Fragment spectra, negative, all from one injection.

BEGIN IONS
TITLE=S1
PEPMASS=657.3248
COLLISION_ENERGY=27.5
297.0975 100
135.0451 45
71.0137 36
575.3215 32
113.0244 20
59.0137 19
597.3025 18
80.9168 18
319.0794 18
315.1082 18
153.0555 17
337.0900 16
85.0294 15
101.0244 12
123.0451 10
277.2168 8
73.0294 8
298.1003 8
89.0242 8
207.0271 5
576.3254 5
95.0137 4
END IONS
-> Small ions: 123.0451 C7H7O2-, 113.0244 C5H5O3-, 101.0244 C4H5O3-, 89.0242 C3H5O3-, 85.0294 C4H5O2-, 73.0294 C3H5O2-, 71.0137 C3H3O2-, 59.0137 C2H3O2-. No confident formula. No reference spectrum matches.

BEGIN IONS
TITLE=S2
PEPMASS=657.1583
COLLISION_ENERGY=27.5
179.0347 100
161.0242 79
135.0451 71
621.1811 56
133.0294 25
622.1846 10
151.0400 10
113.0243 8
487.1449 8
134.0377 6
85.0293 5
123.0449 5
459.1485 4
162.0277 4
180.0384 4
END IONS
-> C29H34ClO15-; most likely C29H34O15 as [M+Cl]-. No structure assigned. Estimated probability 0.73.
Candidates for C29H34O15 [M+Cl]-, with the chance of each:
- isocrenatoside, CC1OC(OC2C(O)C(COC(=O)C=Cc3ccc(O)c(O)c3)OC3OCC(c4ccc(O)c(O)c4)OC32)C(O)C(O)C1O, p=21%
- Crenatoside, CC1OC(OC2C(OC(=O)C=Cc3ccc(O)c(O)c3)C(CO)OC3OCC(c4ccc(O)c(O)c4)OC32)C(O)C(O)C1O, p=14%
- CC1OC(OCC2OC3OCC(c4ccc(O)c(O)c4)OC3C(OC(=O)C=Cc3ccc(O)c(O)c3)C2O)C(O)C(O)C1O, p=6%
- CC1OC2OCC(c3ccc(O)c(O)c3)OC3OC(CO)C(OC(=O)C=Cc4ccc(O)c(O)c4)C(OC2C(O)C1O)C3O, p=6%
- CC1OC(OCC2OC3OCC(c4ccc(O)c(O)c4)OC3C(O)C2OC(=O)C=Cc2ccc(O)c(O)c2)C(O)C(O)C1O, p=5%
- other, p=48%
Peak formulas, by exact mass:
- 85.0293 = C4H5O2-
- 113.0243 = C5H5O3-
- 123.0449 = C7H7O2-
- 133.0294 = C8H5O2-
- 135.0451 = C8H7O2-
- 151.0400 = C8H7O3-
- 161.0242 = C9H5O3-
- 179.0347 = C9H7O4-

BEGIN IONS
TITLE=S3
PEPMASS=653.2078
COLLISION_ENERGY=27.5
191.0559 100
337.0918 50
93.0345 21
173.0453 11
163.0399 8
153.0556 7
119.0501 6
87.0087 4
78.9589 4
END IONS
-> Small ions: 153.0556 C8H9O3-, 119.0501 C8H7O-, 93.0345 C6H5O-. No confident formula. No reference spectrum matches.

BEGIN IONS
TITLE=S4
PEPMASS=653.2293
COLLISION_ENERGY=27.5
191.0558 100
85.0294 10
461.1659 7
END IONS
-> Ion formula probably C27H41O18-. Estimated probability 0.74.
Peak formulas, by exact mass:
- 85.0294 = C4H5O2-
- 191.0558 = C7H11O6-

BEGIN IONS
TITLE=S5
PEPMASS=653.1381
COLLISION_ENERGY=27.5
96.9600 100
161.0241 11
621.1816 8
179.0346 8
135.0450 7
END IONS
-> Likely inorganic or metal-containing ion. Estimated probability 0.80.

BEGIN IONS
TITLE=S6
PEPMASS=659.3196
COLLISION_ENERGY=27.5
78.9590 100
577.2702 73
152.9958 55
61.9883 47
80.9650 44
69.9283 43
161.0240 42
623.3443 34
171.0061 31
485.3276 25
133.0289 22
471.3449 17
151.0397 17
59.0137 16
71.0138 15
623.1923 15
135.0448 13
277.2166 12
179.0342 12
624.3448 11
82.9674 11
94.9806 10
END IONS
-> Neutral losses: HCl to 623.3443. Small ions: 71.0138 C3H3O2-, 59.0137 C2H3O2-. No confident formula. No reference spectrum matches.

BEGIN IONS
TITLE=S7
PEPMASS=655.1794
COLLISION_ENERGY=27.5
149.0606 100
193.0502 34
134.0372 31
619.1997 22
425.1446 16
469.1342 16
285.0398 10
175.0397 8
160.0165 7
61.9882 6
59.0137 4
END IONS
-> Ion formula probably C30H36ClO14-. Estimated probability 0.61.
Peak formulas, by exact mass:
- 59.0137 = C2H3O2-
- 134.0372 = C8H6O2-•
- 149.0606 = C9H9O2-
- 175.0397 = C10H7O3-
- 193.0502 = C10H9O4-
- 285.0398 = C9H14ClO8-

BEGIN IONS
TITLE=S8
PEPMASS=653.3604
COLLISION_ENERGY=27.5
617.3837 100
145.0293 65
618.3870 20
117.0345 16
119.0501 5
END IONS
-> C39H54ClO6-; most likely C39H54O6 as [M+Cl]-. No structure assigned.

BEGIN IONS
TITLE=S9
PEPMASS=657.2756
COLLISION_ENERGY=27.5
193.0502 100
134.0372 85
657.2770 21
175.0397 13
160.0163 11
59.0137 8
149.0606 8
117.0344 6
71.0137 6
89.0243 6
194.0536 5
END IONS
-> Small ions: 117.0344 C8H5O-, 89.0243 C3H5O3-, 71.0137 C3H3O2-, 59.0137 C2H3O2-. No confident formula. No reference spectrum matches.

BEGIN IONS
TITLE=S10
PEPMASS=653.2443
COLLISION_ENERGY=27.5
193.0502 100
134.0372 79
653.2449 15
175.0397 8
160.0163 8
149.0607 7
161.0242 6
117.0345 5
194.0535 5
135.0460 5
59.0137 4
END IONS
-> C31H41O15-; most likely C31H42O15 as [M-H]-. No structure assigned. Estimated probability 0.82.
Peak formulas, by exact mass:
- 59.0137 = C2H3O2-
- 117.0345 = C8H5O-
- 134.0372 = C8H6O2-•
- 135.0460 = C8H7O2-
- 149.0607 = C9H9O2-
- 161.0242 = C9H5O3-
- 175.0397 = C10H7O3-
- 193.0502 = C10H9O4-
- 653.2449 = C31H41O15- (precursor)

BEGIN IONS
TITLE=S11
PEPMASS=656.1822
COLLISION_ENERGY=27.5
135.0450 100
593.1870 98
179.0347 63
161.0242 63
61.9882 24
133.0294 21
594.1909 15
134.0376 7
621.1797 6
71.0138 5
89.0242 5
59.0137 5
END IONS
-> Small ions: 89.0242 C3H5O3-, 71.0138 C3H3O2-. No confident formula. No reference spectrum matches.

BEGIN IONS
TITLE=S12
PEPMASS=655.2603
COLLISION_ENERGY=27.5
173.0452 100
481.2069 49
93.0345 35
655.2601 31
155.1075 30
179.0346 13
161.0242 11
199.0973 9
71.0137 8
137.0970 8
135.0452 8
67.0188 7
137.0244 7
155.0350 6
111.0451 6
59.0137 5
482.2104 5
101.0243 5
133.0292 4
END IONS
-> Ion formula probably C31H43O15-. Estimated probability 0.81.
Peak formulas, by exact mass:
- 59.0137 = C2H3O2-
- 67.0188 = C4H3O-
- 71.0137 = C3H3O2-
- 93.0345 = C6H5O-
- 101.0243 = C4H5O3-
- 111.0451 = C6H7O2-
- 133.0292 = C8H5O2-
- 135.0452 = C8H7O2-
- 137.0244 = C7H5O3-
- 137.0970 = C9H13O-
- 155.0350 = C7H7O4-
- 155.1075 = C9H15O2-
- 161.0242 = C9H5O3-
- 173.0452 = C7H9O5-
- 179.0346 = C9H7O4-
- 199.0973 = C10H15O4-
- 655.2601 = C31H43O15- (precursor)

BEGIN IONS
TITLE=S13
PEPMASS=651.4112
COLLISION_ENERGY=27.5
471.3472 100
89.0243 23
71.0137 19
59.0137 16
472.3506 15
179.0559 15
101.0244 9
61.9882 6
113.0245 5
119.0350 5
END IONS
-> Composition C36H59O10-; not identified further.

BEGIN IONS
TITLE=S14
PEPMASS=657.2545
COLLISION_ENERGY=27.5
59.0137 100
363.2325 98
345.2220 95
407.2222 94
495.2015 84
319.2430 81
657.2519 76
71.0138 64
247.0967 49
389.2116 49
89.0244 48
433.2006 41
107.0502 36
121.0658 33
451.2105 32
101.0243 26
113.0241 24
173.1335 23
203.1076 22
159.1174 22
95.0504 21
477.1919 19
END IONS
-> Neutral losses: C6H10O5 to 495.2015, C6H12O6 to 477.1919. Formula candidates: C27H46O16P- (score 0.56, explains 93%). If C27H46O16P-: fragment formulas: 495.2015 C21H36O11P-, 477.1919 C21H34O10P-, 451.2105 C20H36O9P-, 433.2006 C20H34O8P-, 407.2222 C19H36O7P-, 389.2116 C19H34O6P-, 363.2325 C18H36O5P-, 319.2430 C24H31-, 247.0967 C7H20O7P-, 203.1076 C13H15O2-, 173.1335 C13H17-, 159.1174 C12H15-, 121.0658 C8H9O-, 113.0241 C5H5O3-, 107.0502 C7H7O-, 101.0243 C4H5O3-, 95.0504 C6H7O-, 89.0244 C3H5O3-, 71.0138 C3H3O2-, 59.0137 C2H3O2-. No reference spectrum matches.

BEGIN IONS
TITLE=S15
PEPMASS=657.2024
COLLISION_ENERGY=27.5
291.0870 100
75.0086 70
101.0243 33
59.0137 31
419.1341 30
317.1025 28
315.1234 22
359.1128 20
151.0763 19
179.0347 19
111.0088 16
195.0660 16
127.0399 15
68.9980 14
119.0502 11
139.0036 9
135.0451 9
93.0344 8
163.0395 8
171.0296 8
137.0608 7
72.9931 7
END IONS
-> Ion formula probably C29H37O17-. Estimated probability 0.58.
Peak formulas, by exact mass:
- 59.0137 = C2H3O2-
- 68.9980 = C3HO2-
- 72.9931 = C2HO3-
- 75.0086 = C2H3O3-
- 93.0344 = C6H5O-
- 101.0243 = C4H5O3-
- 111.0088 = C5H3O3-
- 119.0502 = C8H7O-
- 127.0399 = C6H7O3-
- 135.0451 = C8H7O2-
- 137.0608 = C8H9O2-
- 151.0763 = C9H11O2-
- 171.0296 = C7H7O5-
- 179.0347 = C9H7O4-
- 195.0660 = C10H11O4-

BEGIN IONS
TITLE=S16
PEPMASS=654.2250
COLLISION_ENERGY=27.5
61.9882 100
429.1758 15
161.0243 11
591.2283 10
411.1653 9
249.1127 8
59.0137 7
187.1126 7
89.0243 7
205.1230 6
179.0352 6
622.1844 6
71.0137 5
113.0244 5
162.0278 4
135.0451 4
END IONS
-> Small ions: 89.0243 C3H5O3-, 71.0137 C3H3O2-, 59.0137 C2H3O2-. No confident formula. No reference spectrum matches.

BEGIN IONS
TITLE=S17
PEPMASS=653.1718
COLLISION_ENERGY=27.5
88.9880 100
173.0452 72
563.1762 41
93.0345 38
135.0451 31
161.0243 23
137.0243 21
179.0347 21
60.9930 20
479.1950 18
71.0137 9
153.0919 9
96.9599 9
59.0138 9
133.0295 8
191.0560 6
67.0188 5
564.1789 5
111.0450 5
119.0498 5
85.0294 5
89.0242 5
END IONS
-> Small ions: 137.0243 C7H5O3-, 111.0450 C6H7O2-, 93.0345 C6H5O-, 71.0137 C3H3O2-, 67.0188 C4H3O-, 59.0138 C2H3O2-. No confident formula. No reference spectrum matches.

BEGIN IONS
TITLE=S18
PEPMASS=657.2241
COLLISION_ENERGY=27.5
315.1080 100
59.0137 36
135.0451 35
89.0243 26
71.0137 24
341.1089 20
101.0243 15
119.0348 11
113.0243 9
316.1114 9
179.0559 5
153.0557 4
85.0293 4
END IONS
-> Ion formula probably C26H41O19-. Estimated probability 0.57.
Peak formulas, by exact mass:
- 59.0137 = C2H3O2-
- 71.0137 = C3H3O2-
- 85.0293 = C4H5O2-
- 89.0243 = C3H5O3-
- 101.0243 = C4H5O3-
- 113.0243 = C5H5O3-
- 119.0348 = C4H7O4-
- 135.0451 = C8H7O2-
- 153.0557 = C8H9O3-
- 179.0559 = C6H11O6-
- 341.1089 = C12H21O11-

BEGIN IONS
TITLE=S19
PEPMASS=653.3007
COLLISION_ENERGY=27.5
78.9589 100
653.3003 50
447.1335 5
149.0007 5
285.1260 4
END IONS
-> Ion formula probably C33H51O9P2-. Estimated probability 0.64.
Peak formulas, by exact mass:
- 78.9589 = O3P-
- 149.0007 = C4H6O4P-
- 285.1260 = C14H22O4P-
- 653.3003 = C33H51O9P2- (precursor)

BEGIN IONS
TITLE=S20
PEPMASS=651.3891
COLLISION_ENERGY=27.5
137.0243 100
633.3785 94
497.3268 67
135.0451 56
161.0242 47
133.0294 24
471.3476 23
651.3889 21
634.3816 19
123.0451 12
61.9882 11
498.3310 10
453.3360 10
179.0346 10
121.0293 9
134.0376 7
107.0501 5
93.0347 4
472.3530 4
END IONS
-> Neutral losses: H2O to 633.3785. Small ions: 137.0243 C7H5O3-, 123.0451 C7H7O2-, 121.0293 C7H5O2-. No confident formula. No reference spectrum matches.

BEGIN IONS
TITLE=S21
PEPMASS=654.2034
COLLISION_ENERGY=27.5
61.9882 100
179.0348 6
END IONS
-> Formula candidates: C29H36NO16- (score 0.77, explains 92%). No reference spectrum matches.

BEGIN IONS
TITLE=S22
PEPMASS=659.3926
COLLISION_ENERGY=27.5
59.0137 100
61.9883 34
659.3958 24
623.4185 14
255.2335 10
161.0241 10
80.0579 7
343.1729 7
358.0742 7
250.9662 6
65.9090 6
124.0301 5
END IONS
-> Neutral losses: HCl to 623.4185. Small ions: 59.0137 C2H3O2-. No confident formula. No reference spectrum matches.

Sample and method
Species named by the depositors: Osmanthus fragrans
Instrument: Q Exactive
Study: Reference metabolome of Osmanthus fragrans, several tissues, redundant spectra removed
